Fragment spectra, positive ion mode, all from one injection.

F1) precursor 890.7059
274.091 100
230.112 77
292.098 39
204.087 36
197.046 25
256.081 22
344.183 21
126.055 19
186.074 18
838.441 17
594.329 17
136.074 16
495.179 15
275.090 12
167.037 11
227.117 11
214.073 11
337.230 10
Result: By mass alone: 126.055 C6H8NO2+. No formula scored well. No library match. tR 6.3 min.

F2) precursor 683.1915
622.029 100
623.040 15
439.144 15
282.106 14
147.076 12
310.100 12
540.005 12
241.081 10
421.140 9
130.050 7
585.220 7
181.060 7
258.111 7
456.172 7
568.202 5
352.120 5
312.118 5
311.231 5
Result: By mass alone: 147.076 C5H11N2O3+, 130.050 C5H8NO3+. No formula scored well. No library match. tR 3.9 min.

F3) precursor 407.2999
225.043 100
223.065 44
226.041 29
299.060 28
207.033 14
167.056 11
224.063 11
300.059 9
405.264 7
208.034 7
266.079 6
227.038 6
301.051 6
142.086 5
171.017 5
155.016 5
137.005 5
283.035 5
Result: Reads as siloxane background ion. tR 8.5 min.

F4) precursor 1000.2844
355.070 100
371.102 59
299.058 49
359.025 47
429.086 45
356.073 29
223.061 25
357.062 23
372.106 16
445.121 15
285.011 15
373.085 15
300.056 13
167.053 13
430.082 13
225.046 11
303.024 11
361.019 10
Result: Reads as siloxane background ion. tR 11.3 min.

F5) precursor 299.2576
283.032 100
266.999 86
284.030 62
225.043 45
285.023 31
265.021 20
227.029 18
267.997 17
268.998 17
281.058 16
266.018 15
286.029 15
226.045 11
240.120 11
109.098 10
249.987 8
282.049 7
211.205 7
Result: Best ion formula, uncertain: C18H35O3+. This spectrum alone may not be enough to confirm it. Some main peaks are unassigned, so the spectrum may be mixed. tR 9.1 min.

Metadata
Acquired on: maXis
Study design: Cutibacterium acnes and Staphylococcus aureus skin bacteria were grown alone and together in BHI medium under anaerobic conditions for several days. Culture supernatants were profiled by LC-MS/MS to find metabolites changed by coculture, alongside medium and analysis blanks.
Run type: blank
Title: C.acnes and S.aureus BHI coculture
